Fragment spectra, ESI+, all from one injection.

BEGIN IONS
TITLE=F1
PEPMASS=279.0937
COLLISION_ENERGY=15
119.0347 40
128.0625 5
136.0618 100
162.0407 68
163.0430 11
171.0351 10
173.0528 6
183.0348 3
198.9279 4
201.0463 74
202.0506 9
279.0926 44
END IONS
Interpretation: Tentative composition C18H16OP+. Much of the strong signal is not assigned to this ion. Elutes at 303 s.

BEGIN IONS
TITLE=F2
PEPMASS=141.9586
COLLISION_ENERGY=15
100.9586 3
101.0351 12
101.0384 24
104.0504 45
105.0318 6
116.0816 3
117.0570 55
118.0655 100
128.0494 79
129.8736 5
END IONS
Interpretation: Unassigned. Elutes at 220 s.

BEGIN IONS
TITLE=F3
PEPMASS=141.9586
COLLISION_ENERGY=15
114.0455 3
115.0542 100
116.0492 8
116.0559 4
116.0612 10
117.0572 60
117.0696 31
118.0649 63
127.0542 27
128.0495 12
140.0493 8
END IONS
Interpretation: No confident match or formula. Elutes at 318 s.

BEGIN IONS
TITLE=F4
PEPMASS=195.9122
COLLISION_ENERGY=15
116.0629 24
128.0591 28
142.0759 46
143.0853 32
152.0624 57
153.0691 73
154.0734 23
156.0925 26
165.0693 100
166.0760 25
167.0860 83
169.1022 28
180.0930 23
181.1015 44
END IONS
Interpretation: Not annotated. Elutes at 561 s.

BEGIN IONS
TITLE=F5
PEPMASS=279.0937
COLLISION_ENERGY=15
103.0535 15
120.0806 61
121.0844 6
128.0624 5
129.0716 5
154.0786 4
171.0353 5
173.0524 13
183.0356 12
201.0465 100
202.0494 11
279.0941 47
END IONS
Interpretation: Fragments with one fitting formula: 120.0806 C8H10N+. Possible markers: 120.0806 (phenylalanine immonium). Elutes at 429 s.

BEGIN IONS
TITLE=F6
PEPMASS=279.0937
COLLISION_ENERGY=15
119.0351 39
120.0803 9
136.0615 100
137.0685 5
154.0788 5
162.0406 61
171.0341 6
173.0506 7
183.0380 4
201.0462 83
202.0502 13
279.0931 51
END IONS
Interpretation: Tentative composition C18H16OP+. Much of the strong signal is not assigned to this ion. Elutes at 335 s.

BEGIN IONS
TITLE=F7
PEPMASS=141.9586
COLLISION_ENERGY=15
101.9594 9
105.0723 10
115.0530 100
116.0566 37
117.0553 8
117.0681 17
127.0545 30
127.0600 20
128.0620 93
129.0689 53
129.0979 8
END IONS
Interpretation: Unknown. Elutes at 562 s.

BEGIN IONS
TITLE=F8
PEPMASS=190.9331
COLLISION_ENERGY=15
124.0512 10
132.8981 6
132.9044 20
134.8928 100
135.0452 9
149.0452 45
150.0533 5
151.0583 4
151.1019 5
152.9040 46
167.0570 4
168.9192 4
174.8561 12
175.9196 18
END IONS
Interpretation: Likely inorganic or metal-containing ion. Elutes at 249 s.

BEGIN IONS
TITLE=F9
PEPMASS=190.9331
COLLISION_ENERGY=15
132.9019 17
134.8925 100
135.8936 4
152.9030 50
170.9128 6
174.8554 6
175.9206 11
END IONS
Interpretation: Likely inorganic or metal-containing ion. Elutes at 158 s.

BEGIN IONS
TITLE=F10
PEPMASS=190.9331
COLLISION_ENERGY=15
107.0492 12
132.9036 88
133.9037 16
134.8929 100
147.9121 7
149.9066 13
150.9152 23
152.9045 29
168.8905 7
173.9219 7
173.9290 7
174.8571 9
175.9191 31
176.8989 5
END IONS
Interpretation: Likely inorganic or metal-containing ion. Elutes at 50 s.

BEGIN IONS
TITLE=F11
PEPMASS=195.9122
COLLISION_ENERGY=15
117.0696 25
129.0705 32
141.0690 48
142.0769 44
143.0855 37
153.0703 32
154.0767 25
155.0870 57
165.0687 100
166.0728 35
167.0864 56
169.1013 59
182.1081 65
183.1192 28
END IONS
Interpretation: Unassigned. Elutes at 590 s.

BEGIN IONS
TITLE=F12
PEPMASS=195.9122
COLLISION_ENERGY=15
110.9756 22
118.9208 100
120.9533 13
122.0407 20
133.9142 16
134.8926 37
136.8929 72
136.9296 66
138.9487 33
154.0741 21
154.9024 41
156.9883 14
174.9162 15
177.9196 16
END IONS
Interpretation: Tentative composition CH3KNO4S2+. Much of the strong signal is not assigned to this ion. Elutes at 120 s.

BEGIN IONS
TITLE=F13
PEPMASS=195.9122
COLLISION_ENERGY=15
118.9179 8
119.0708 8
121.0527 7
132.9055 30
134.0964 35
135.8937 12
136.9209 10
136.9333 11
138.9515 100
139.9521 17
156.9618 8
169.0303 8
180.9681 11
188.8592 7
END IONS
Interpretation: No confident match or formula. Elutes at 330 s.

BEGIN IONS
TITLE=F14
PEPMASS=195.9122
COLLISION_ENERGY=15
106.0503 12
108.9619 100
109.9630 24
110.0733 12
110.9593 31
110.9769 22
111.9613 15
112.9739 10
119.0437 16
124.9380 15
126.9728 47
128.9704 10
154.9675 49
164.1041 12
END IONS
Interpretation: Not annotated. Elutes at 64 s.

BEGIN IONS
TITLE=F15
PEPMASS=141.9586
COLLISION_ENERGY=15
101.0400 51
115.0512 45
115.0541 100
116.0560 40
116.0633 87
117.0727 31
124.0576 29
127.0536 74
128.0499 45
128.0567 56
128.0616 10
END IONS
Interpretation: Unassigned. Elutes at 373 s.

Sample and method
Mass spectrometer: Waters SYNAPT G2-S
